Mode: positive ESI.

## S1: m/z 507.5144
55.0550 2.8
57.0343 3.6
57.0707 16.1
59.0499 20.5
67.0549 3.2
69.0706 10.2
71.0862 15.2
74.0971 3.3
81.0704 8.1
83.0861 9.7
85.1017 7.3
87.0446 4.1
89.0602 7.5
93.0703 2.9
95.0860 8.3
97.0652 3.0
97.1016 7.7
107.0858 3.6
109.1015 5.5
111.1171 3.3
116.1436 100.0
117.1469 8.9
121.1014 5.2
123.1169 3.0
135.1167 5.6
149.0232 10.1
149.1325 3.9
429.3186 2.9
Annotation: Low-mass fragments fit 121.1014 C9H13+, 116.1436 C7H18N+, 109.1015 C8H13+, 97.1016 C7H13+, 95.0860 C7H11+, 89.0602 C4H9O2+, 85.1017 C6H13+, 83.0861 C6H11+, 81.0704 C6H9+, 71.0862 C5H11+, 69.0706 C5H9+, 59.0499 C3H7O+, 57.0707 C4H9+. No confident formula. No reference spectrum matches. It comes off at 50.2 min.

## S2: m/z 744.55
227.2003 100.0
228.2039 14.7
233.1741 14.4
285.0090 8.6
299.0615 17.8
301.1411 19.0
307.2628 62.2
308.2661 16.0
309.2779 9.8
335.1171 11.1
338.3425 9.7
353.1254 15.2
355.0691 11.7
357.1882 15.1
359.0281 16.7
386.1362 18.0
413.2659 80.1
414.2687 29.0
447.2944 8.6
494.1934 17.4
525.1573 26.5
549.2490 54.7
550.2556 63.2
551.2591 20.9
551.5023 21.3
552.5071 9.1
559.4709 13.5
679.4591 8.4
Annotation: Reads as siloxane background ion. A better scan would help confirm this. It comes off at 50.2 min.

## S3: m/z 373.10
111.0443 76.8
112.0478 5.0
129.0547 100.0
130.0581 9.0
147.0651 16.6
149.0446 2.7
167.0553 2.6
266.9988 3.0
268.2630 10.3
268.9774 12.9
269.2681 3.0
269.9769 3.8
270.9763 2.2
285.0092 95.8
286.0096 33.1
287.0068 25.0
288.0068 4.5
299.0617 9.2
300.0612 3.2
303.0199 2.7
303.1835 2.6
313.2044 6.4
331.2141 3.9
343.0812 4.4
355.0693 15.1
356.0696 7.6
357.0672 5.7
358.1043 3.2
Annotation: Probably not a sample metabolite as such: magnesium adduct ion, MgC18H18N2O4Na+. It comes off at 50.2 min.

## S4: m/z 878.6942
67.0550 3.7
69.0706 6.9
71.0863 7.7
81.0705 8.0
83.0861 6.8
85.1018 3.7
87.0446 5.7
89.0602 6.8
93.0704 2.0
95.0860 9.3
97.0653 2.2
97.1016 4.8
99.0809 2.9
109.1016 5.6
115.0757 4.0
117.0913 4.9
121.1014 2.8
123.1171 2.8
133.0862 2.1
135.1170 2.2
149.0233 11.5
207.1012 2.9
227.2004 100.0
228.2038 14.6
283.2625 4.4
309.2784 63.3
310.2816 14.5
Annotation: Low-mass fragments fit 109.1016 C8H13+, 95.0860 C7H11+, 89.0602 C4H9O2+, 87.0446 C4H7O2+, 83.0861 C6H11+, 81.0705 C6H9+, 71.0863 C5H11+, 69.0706 C5H9+. No confident formula. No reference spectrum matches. It comes off at 50.2 min.

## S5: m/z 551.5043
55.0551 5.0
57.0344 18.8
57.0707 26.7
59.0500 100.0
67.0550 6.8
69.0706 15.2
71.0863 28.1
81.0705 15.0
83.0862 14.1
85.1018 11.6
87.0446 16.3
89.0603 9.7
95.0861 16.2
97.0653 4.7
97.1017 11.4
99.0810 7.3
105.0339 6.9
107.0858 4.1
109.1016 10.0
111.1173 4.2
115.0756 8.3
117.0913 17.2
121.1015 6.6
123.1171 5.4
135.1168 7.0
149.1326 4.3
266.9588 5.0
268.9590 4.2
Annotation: Low-mass fragments fit 135.1168 C10H15+, 123.1171 C9H15+, 121.1015 C9H13+, 117.0913 C6H13O2+, 115.0756 C6H11O2+, 109.1016 C8H13+, 99.0810 C6H11O+, 97.1017 C7H13+, 95.0861 C7H11+, 89.0603 C4H9O2+, 87.0446 C4H7O2+, 85.1018 C6H13+, 83.0862 C6H11+, 81.0705 C6H9+, 71.0863 C5H11+, 69.0706 C5H9+, 67.0550 C5H7+, 59.0500 C3H7O+. No confident formula. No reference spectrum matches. It comes off at 50.2 min.

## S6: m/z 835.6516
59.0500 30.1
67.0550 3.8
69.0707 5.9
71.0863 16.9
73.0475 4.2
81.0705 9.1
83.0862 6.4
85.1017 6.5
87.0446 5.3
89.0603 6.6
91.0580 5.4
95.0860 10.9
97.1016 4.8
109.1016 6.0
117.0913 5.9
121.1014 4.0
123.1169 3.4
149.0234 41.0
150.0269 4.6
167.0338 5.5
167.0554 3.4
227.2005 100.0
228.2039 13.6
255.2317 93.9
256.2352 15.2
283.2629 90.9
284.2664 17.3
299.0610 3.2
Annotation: Low-mass fragments fit 117.0913 C6H13O2+, 109.1016 C8H13+, 95.0860 C7H11+, 89.0603 C4H9O2+, 87.0446 C4H7O2+, 85.1017 C6H13+, 83.0862 C6H11+, 81.0705 C6H9+, 71.0863 C5H11+, 69.0707 C5H9+, 59.0500 C3H7O+. No confident formula. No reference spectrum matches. It comes off at 50.2 min.

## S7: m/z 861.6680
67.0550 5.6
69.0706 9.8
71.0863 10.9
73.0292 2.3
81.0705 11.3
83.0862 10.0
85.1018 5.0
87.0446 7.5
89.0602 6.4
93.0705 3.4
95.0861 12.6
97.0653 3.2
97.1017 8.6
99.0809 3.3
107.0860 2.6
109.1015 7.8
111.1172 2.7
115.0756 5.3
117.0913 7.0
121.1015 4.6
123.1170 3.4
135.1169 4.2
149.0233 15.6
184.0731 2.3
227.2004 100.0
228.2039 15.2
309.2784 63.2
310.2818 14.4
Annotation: Low-mass fragments fit 117.0913 C6H13O2+, 115.0756 C6H11O2+, 109.1015 C8H13+, 97.1017 C7H13+, 95.0861 C7H11+, 89.0602 C4H9O2+, 87.0446 C4H7O2+, 85.1018 C6H13+, 83.0862 C6H11+, 81.0705 C6H9+, 71.0863 C5H11+, 69.0706 C5H9+, 67.0550 C5H7+. No confident formula. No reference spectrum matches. It comes off at 50.2 min.

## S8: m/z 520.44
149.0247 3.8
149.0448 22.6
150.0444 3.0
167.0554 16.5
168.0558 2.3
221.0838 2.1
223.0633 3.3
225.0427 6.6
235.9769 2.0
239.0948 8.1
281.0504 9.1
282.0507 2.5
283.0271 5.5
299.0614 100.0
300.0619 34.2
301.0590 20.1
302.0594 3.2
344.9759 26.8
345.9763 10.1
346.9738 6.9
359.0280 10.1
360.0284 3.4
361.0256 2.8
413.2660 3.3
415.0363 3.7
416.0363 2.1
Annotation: Reads as siloxane background ion. It comes off at 50.3 min.

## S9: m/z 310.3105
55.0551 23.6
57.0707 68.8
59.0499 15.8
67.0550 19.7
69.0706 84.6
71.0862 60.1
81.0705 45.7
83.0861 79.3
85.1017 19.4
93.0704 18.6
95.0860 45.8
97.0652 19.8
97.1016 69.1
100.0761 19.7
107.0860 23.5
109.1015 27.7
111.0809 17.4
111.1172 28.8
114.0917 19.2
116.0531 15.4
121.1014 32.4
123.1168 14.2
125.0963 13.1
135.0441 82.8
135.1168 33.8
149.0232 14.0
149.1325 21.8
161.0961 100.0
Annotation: Low-mass fragments fit 125.0963 C8H13O+, 123.1168 C9H15+, 114.0917 C6H12NO+, 111.1172 C8H15+, 111.0809 C7H11O+, 109.1015 C8H13+, 107.0860 C8H11+, 100.0761 C5H10NO+, 97.1016 C7H13+, 97.0652 C6H9O+, 95.0860 C7H11+, 93.0704 C7H9+, 85.1017 C6H13+, 83.0861 C6H11+, 81.0705 C6H9+, 71.0862 C5H11+, 69.0706 C5H9+, 67.0550 C5H7+, 59.0499 C3H7O+, 57.0707 C4H9+, 55.0551 C4H7+. No confident formula. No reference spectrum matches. It comes off at 50.3 min.

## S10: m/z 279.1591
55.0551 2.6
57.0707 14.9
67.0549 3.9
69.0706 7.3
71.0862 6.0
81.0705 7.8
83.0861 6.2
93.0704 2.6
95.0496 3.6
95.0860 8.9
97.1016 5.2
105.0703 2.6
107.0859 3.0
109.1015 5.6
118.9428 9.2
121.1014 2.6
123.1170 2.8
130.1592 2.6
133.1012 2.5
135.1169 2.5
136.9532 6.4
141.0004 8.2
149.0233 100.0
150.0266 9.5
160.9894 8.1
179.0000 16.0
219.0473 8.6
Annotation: Low-mass fragments fit 109.1015 C8H13+, 97.1016 C7H13+, 95.0860 C7H11+, 83.0861 C6H11+, 81.0705 C6H9+, 71.0862 C5H11+, 69.0706 C5H9+, 57.0707 C4H9+. No confident formula. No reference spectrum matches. It comes off at 50.3 min.

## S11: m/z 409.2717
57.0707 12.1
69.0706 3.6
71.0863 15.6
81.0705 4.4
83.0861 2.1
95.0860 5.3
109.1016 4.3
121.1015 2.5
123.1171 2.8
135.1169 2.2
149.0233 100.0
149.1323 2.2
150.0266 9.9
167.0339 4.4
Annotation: Low-mass fragments fit 95.0860 C7H11+, 71.0863 C5H11+, 57.0707 C4H9+. No confident formula. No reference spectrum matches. It comes off at 50.3 min.

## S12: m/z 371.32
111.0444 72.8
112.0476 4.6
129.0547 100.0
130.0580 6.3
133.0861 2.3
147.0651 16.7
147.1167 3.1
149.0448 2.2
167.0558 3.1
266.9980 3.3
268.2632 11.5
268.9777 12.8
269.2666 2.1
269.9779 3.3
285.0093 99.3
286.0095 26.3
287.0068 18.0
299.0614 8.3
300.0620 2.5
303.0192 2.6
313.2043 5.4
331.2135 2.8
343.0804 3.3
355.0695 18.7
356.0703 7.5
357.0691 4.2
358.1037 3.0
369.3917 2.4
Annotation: Reads as siloxane background ion. A better scan would help confirm this. It comes off at 50.3 min.

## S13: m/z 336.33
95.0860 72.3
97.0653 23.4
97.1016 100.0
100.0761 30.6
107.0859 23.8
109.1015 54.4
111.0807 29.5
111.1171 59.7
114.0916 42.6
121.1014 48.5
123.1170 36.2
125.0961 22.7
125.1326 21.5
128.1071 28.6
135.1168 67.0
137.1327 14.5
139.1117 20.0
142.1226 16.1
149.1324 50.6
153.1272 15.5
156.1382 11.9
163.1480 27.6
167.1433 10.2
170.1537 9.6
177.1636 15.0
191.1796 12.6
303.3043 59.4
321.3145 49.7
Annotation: Low-mass fragments fit 135.1168 C10H15+, 125.1326 C9H17+, 123.1170 C9H15+, 121.1014 C9H13+, 114.0916 C6H12NO+, 111.1171 C8H15+, 111.0807 C7H11O+, 109.1015 C8H13+, 107.0859 C8H11+, 100.0761 C5H10NO+, 97.1016 C7H13+, 97.0653 C6H9O+, 95.0860 C7H11+. No confident formula. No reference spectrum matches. It comes off at 50.3 min.

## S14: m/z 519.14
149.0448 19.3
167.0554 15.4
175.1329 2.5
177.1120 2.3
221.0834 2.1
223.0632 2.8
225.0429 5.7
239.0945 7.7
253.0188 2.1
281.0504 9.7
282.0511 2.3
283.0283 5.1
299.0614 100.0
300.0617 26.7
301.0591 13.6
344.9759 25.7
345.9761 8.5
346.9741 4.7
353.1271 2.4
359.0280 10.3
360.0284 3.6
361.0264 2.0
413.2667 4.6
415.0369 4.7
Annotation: Reads as siloxane background ion. It comes off at 50.3 min.

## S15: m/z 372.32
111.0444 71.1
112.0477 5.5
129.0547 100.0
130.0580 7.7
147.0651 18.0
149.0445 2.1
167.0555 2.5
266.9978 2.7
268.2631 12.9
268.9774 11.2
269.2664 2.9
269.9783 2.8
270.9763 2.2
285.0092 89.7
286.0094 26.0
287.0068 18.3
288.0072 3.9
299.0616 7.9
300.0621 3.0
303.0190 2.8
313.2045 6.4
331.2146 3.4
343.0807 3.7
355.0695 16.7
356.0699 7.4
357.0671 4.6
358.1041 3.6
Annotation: [M+H]+ of C22H42O4; a weak lead is Di(2-ethylhexyl) adipate, CCCCC(CC)COC(=O)CCCCC(=O)OCC(CC)CCCC or something close to it. What was isolated is the M+1 isotope of that ion. It comes off at 50.3 min.

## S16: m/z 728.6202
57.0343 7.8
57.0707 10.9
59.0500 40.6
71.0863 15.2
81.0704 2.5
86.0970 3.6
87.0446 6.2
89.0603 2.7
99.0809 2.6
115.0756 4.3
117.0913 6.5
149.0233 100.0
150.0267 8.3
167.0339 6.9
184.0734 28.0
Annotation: Low-mass fragments fit 117.0913 C6H13O2+, 87.0446 C4H7O2+, 71.0863 C5H11+, 59.0500 C3H7O+, 57.0707 C4H9+, 57.0343 C3H5O+. No confident formula. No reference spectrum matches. It comes off at 50.4 min.

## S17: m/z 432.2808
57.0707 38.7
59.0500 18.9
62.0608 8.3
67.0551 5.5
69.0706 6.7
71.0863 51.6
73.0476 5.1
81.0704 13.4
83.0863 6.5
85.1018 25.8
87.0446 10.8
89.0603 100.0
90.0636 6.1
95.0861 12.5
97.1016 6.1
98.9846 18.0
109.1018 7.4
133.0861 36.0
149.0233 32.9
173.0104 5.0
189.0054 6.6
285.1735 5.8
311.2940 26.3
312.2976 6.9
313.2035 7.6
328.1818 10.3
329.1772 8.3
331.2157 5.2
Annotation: Low-mass fragments fit 133.0861 C6H13O3+, 109.1018 C8H13+, 97.1016 C7H13+, 95.0861 C7H11+, 89.0603 C4H9O2+, 87.0446 C4H7O2+, 85.1018 C6H13+, 83.0863 C6H11+, 81.0704 C6H9+, 71.0863 C5H11+, 69.0706 C5H9+, 67.0551 C5H7+, 62.0608 C2H8NO+, 59.0500 C3H7O+, 57.0707 C4H9+. Possible markers: 133.0861 (polyethylene glycol unit), 89.0603 (polyethylene glycol unit). No confident formula. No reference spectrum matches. It comes off at 50.4 min.

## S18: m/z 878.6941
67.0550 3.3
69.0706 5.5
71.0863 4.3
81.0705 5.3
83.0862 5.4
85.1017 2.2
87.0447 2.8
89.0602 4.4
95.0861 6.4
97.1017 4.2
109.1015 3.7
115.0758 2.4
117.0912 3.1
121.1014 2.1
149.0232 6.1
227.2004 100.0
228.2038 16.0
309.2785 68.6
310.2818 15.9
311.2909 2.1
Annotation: Low-mass fragments fit 95.0861 C7H11+, 83.0862 C6H11+, 81.0705 C6H9+, 69.0706 C5H9+. No confident formula. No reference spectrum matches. It comes off at 50.4 min.

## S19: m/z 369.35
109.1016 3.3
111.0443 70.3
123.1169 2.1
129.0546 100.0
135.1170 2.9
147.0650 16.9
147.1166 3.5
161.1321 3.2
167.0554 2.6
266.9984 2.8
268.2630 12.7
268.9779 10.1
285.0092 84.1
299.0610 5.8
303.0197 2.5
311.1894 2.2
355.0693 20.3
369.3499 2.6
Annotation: Reads as siloxane background ion. It comes off at 50.4 min.

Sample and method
Species: Theonella swinhoei
Acquired on: Q Exactive
Preparation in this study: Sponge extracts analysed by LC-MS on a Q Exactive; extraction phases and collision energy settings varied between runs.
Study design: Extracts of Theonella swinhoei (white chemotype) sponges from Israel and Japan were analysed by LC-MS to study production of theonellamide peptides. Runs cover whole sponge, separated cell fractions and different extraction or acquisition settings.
Data set: Theonella swinhoei (white chemotype)
MassIVE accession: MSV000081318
